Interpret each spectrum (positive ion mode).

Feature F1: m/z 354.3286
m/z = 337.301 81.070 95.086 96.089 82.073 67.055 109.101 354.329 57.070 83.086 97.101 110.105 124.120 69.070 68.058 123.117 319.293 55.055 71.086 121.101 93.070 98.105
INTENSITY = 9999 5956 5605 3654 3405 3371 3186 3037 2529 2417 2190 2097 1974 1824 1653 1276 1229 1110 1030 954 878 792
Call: Neutral losses: NH3 to 337.301. Low-mass fragments fit 123.117 C9H15+, 121.101 C9H13+, 109.101 C8H13+, 97.101 C7H13+, 95.086 C7H11+, 93.070 C7H9+, 83.086 C6H11+, 81.070 C6H9+, 71.086 C5H11+, 69.070 C5H9+, 67.055 C5H7+, 57.070 C4H9+. No confident formula. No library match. Retention time: 593 s.

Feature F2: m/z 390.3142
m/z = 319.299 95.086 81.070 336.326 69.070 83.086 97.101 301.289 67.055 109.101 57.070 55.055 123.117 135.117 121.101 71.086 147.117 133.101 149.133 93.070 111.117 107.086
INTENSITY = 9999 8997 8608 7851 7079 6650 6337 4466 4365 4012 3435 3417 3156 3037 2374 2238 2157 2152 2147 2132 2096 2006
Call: Low-mass fragments fit 149.133 C11H17+, 147.117 C11H15+, 135.117 C10H15+, 133.101 C10H13+, 123.117 C9H15+, 121.101 C9H13+, 111.117 C8H15+, 109.101 C8H13+, 107.086 C8H11+, 97.101 C7H13+, 95.086 C7H11+, 93.070 C7H9+, 83.086 C6H11+, 81.070 C6H9+, 71.086 C5H11+, 69.070 C5H9+, 67.055 C5H7+, 57.070 C4H9+, 55.055 C4H7+. No confident formula. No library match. Retention time: 598 s.

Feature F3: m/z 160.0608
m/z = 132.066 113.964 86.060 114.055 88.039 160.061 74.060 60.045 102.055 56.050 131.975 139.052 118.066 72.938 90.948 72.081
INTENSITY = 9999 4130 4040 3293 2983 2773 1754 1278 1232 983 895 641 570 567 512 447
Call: Ion formula probably C6H10NO4+. Possibly formed in the source. Retention time: 41 s.
Fragment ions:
56.050 = C3H6N+
60.045 = C2H6NO+
72.081 = C4H10N+
74.060 = C3H8NO+
86.060 = C4H8NO+
88.039 = C3H6NO2+
102.055 = C4H8NO2+
114.055 = C5H8NO2+
132.066 = C5H10NO3+
160.061 = C6H10NO4+ precursor

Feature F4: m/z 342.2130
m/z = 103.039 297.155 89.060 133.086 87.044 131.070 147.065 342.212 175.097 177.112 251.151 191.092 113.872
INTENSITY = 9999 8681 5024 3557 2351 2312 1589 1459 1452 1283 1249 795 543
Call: Tentatively CCOC(=O)COCCOCCOCCOCCOCCO or a related isomer (C14H28O8, [M+NH4]+). Retention time: 63 s.
Fragment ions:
87.044 = C4H7O2+
89.060 = C4H9O2+
103.039 = C4H7O3+
131.070 = C6H11O3+
133.086 = C6H13O3+
147.065 = C6H11O4+
175.097 = C8H15O4+
177.112 = C8H17O4+
297.155 = C12H25O8+
342.212 = C14H32NO8+ precursor
Possible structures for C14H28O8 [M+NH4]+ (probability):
CCOC(=O)COCCOCCOCCOCCOCCO (0.42)
something else (0.58)

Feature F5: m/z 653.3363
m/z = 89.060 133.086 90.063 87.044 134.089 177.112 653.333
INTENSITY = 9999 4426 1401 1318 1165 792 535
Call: Likely formula C28H54O15 ([M+Na]+, ion C28H54NaO15+). Another ion of the same compound would help confirm this. Retention time: 242 s.
Fragment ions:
87.044 = C4H7O2+
89.060 = C4H9O2+
133.086 = C6H13O3+
177.112 = C8H17O4+
653.333 = C28H54NaO15+ precursor

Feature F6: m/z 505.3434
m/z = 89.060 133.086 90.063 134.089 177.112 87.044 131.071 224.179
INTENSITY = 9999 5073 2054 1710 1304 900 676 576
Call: Low-mass fragments fit 133.086 C6H13O3+, 131.071 C6H11O3+, 89.060 C4H9O2+, 87.044 C4H7O2+. No confident formula. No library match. Retention time: 214 s.

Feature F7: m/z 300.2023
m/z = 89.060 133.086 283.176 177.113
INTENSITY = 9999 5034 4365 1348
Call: Tentatively Hexaethylene glycol, OCCOCCOCCOCCOCCOCCO (C12H26O7, [M+NH4]+). Retention time: 53 s.
Fragment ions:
89.060 = C4H9O2+
133.086 = C6H13O3+
283.176 = C12H27O7+
Possible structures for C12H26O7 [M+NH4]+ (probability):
Hexaethylene glycol, OCCOCCOCCOCCOCCOCCO (0.63)
something else (0.37)

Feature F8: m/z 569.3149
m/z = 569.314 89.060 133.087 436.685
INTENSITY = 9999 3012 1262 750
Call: [M+Na]+ of C24H50O13, probably dodecaethylene glycol, OCCOCCOCCOCCOCCOCCOCCOCCOCCOCCOCCOCCO. Retention time: 237 s.
Fragment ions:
89.060 = C4H9O2+ (*CCOCCO)
133.087 = C6H13O3+ (*CCOCCOCCO)
569.314 = C24H50NaO13+ precursor
Possible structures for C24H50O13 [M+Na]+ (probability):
dodecaethylene glycol, OCCOCCOCCOCCOCCOCCOCCOCCOCCOCCOCCOCCO (0.89)
something else (0.11)

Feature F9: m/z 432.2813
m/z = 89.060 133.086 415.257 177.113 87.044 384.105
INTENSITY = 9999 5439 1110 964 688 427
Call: [M+NH4]+ of C18H38O10, probably Nonaethylene glycol, OCCOCCOCCOCCOCCOCCOCCOCCOCCO. Retention time: 68 s.
Fragment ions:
87.044 = C4H7O2+
89.060 = C4H9O2+ (*CCOCCO)
133.086 = C6H13O3+ (*CCOCCOCCO)
177.113 = C8H17O4+ (*CCOCCOCCOCCO)
Possible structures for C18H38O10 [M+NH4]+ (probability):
Nonaethylene glycol, OCCOCCOCCOCCOCCOCCOCCOCCOCCO (0.87)
something else (0.13)

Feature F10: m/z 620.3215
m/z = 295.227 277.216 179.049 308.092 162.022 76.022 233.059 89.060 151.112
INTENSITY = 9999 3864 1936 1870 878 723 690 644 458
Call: Ion formula probably C28H50N3O10S+. Retention time: 359 s.
Fragment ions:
76.022 = C2H6NS+
89.060 = C4H9O2+
151.112 = C10H15O+
162.022 = C5H8NO3S+
277.216 = C18H29O2+
295.227 = C18H31O3+

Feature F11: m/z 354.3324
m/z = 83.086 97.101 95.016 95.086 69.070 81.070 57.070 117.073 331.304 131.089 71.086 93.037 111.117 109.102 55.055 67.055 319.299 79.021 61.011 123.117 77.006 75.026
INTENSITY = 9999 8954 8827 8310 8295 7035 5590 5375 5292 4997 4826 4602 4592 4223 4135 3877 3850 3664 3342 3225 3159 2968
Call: Low-mass fragments fit 123.117 C9H15+, 111.117 C8H15+, 109.102 C8H13+, 97.101 C7H13+, 95.086 C7H11+, 83.086 C6H11+, 81.070 C6H9+, 71.086 C5H11+, 69.070 C5H9+, 67.055 C5H7+, 57.070 C4H9+. No confident formula. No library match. Retention time: 615 s.

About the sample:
Species: Mus musculus
MS platform: Q Exactive
Preparation in this study: Microflow LC on a Q Exactive.
Study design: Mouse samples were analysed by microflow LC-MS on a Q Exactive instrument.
Sample: method: microflow LC, Q Exactive
Dataset: 07192021 samples QE data
MassIVE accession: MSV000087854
